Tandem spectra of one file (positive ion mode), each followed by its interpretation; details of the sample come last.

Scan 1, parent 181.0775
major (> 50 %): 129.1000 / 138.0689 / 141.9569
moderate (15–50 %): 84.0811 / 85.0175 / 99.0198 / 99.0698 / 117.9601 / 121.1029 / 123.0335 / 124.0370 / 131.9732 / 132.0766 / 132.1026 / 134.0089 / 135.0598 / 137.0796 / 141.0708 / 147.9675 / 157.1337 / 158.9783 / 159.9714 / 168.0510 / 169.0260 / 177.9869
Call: Fragments with one fitting formula: 132.1026 C6H14NO2+. Retention 0.7 min.

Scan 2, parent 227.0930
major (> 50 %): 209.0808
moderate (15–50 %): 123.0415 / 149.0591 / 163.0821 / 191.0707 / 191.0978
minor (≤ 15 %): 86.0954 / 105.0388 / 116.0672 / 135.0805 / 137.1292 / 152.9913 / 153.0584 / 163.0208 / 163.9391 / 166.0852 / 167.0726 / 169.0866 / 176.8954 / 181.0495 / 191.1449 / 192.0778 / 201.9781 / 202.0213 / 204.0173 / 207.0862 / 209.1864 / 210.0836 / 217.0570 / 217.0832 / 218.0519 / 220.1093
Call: Mass differences fit 2 H2O to 191.0707. Fragments with one fitting formula: 86.0954 C5H12N+. Retention 1.1 min.

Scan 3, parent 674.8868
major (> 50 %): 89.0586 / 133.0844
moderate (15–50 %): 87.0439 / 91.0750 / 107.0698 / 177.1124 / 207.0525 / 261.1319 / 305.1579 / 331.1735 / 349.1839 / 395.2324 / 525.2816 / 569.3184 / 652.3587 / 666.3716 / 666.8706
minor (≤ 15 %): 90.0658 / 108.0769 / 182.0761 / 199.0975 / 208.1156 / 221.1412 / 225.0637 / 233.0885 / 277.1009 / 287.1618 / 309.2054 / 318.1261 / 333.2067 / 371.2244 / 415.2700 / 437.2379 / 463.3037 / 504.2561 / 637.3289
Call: Fragments with one fitting formula: 107.0698 C4H11O3+, 91.0750 C4H11O2+, 89.0586 C4H9O2+, 87.0439 C4H7O2+. Possible markers: 89.0586 (polyethylene glycol unit). Retention 2.7 min.

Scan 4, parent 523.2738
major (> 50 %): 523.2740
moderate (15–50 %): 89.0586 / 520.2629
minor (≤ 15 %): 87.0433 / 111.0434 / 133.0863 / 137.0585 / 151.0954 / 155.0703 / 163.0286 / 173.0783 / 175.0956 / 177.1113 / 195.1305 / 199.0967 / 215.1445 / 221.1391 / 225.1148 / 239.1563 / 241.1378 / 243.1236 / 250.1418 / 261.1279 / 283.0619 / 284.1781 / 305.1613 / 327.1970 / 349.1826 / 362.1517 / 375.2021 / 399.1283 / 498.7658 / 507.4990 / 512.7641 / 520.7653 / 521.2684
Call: Best ion formula, uncertain: C22H44NaO12+. This ion alone may not settle the call. Confidence 0.80. Retention 2.6 min.
Peak formulas, by exact mass: m/z 349.1826 C14H30NaO8+; m/z 283.0619 C7H16NaO10+; m/z 261.1279 C19H17O+; m/z 243.1236 C12H19O5+; m/z 221.1391 C10H21O5+; m/z 199.0967 C10H15O4+; m/z 177.1113 C8H17O4+; m/z 175.0956 C8H15O4+; m/z 173.0783 C6H14NaO4+; m/z 155.0703 C8H11O3+; m/z 151.0954 C6H15O4+; m/z 137.0585 C8H9O2+; m/z 133.0863 C6H13O3+; m/z 111.0434 C6H7O2+; m/z 89.0586 C4H9O2+; m/z 87.0433 C4H7O2+

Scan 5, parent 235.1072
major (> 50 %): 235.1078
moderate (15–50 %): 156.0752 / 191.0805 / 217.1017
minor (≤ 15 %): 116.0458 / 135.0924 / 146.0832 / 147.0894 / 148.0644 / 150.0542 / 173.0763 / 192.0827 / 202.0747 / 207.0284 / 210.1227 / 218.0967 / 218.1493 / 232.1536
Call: Best ion formula, uncertain: C12H15N2O3+. Retention 2.6 min.

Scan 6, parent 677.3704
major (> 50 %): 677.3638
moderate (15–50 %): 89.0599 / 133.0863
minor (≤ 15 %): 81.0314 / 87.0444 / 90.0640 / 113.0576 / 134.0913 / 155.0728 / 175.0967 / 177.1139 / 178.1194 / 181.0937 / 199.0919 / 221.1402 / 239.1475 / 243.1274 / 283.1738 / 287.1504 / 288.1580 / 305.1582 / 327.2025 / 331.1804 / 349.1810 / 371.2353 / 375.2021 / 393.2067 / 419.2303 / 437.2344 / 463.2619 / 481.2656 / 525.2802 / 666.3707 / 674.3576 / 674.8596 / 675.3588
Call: Fragments with one fitting formula: 133.0863 C6H13O3+, 89.0599 C4H9O2+, 87.0444 C4H7O2+. Possible markers: 133.0863 (polyethylene glycol unit), 89.0599 (polyethylene glycol unit). Retention 2.7 min.

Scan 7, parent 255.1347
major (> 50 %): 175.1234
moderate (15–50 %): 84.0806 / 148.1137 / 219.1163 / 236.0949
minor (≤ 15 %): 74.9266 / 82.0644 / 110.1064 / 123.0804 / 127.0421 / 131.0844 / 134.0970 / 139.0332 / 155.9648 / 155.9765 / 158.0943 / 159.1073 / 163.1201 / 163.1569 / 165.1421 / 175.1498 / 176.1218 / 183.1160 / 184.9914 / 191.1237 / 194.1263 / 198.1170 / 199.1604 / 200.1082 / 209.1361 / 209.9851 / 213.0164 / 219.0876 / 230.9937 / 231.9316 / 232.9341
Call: [M+H]+ of C12H18N2O4; a weak lead is pyrraline, NC(CCCCn1c(C=O)ccc1CO)C(=O)O or something close to it. Confidence 0.66. Retention 0.8 min.
Structure candidates for C12H18N2O4 [M+H]+, most likely first: pyrraline, NC(CCCCn1c(C=O)ccc1CO)C(=O)O: 0.47; not listed: 0.53
Peak formulas, by exact mass: m/z 175.1234 C11H15N2+; m/z 134.0970 C9H12N+; m/z 131.0844 C10H11+; m/z 123.0804 C8H11O+; m/z 84.0806 C5H10N+; m/z 82.0644 C5H8N+

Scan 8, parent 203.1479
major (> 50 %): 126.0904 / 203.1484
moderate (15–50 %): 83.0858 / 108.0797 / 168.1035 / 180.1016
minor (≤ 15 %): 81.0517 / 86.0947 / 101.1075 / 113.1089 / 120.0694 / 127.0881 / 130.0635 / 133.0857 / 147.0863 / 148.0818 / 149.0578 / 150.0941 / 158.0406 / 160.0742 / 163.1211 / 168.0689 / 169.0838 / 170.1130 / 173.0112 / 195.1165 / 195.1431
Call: Fragments with one fitting formula: 83.0858 C6H11+. Retention 2.4 min.

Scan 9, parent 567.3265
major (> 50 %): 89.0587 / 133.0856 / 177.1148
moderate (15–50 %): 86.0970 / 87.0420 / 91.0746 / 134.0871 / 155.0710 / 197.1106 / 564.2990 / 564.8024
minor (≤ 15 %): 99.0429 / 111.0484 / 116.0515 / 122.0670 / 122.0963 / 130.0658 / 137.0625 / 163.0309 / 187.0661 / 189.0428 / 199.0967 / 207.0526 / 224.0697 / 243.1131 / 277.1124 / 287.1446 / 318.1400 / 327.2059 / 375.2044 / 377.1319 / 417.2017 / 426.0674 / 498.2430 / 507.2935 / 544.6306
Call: Fragments with one fitting formula: 155.0710 C8H11O3+, 130.0658 C9H8N+, 122.0963 C8H12N+, 91.0746 C4H11O2+, 89.0587 C4H9O2+, 86.0970 C5H12N+. Possible markers: 89.0587 (polyethylene glycol unit), 86.0970 (leucine or isoleucine immonium). Retention 2.7 min.

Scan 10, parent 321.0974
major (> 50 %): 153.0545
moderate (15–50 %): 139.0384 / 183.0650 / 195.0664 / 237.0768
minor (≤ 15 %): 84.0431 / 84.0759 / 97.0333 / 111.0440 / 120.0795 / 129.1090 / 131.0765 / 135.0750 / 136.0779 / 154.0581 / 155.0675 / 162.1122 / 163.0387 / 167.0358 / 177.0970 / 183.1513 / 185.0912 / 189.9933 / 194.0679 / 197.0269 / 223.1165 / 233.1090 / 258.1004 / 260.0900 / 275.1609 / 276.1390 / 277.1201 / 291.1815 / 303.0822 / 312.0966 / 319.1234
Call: C16H17O7+; most likely C16H16O7 as [M+H]+. No structure assigned. Confidence 0.72. Retention 2.4 min.
Structure candidates for C16H16O7 [M+H]+, most likely first: COc1cc(C2Oc3cc(O)cc(O)c3CC2O)cc(O)c1O: 0.10; 4'-Methyl-epigallocatechin, COc1c(O)cc(C2Oc3cc(O)cc(O)c3CC2O)cc1O: 0.10; not listed: 0.80
Peak formulas, by exact mass: m/z 237.0768 C12H13O5+; m/z 183.0650 C9H11O4+; m/z 163.0387 C9H7O3+; m/z 153.0545 C8H9O3+; m/z 139.0384 C7H7O3+; m/z 111.0440 C6H7O2+

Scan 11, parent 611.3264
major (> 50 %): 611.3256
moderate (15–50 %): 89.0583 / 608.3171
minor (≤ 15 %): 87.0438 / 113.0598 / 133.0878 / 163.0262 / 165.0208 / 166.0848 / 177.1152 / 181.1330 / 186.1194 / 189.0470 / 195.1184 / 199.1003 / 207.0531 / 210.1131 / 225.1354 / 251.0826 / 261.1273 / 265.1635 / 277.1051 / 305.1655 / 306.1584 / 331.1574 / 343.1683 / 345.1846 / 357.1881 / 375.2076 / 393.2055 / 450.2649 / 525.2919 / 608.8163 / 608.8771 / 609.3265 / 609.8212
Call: Best ion formula, uncertain: C26H52NaO14+. This ion alone may not settle the call. Retention 2.7 min.

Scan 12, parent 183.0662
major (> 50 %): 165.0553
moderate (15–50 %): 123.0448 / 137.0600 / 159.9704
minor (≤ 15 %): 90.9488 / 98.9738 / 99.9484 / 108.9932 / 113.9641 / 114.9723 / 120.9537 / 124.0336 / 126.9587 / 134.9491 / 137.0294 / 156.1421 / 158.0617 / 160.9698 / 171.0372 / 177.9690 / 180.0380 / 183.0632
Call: C9H11O4+; most likely C9H10O4 as [M+H]+. No structure assigned. This scan alone may not settle the call. Confidence 0.92. Retention 1.1 min.
Structure candidates for C9H10O4 [M+H]+, most likely first: 3,5-Dihydroxyphenylpropionoic acid, O=C(O)CCc1cc(O)cc(O)c1: 0.30; Dihydrocaffeic acid, O=C(O)CCc1ccc(O)c(O)c1: 0.05; not listed: 0.65
Peak formulas, by exact mass: m/z 183.0632 C9H11O4+ precursor; m/z 165.0553 C9H9O3+; m/z 137.0600 C8H9O2+; m/z 123.0448 C7H7O2+

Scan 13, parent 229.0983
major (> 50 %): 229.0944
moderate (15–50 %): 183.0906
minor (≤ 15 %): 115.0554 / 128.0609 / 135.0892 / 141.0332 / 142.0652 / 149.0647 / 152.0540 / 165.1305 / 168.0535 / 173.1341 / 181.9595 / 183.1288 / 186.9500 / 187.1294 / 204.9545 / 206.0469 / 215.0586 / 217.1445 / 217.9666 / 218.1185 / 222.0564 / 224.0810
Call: Fragments with one fitting formula: 142.0652 C10H8N+. Candidate ion formulas, none certain: C13H13N2O2+ (26% of fragment height). Retention 2.3 min.

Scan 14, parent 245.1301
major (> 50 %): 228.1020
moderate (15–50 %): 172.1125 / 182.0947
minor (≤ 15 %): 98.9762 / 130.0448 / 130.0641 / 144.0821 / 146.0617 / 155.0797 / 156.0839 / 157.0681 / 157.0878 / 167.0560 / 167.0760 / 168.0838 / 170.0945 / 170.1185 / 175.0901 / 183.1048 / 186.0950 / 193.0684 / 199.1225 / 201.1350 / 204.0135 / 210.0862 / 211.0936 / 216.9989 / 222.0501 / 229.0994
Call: Best ion formula, uncertain: C14H17N2O2+. Confidence 0.58. Retention 2.2 min.
Peak formulas, by exact mass: m/z 228.1020 C14H14NO2+; m/z 199.1225 C13H15N2+; m/z 172.1125 C12H14N+; m/z 157.0878 C11H11N+•; m/z 130.0641 C9H8N+

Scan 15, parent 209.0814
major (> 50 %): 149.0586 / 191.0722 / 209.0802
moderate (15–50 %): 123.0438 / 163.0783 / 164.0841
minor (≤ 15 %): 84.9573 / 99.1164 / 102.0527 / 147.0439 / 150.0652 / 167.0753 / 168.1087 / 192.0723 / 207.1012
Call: Best ion formula, uncertain: C11H13O4+. This spectrum alone may not be enough to confirm it. Retention 2.0 min.
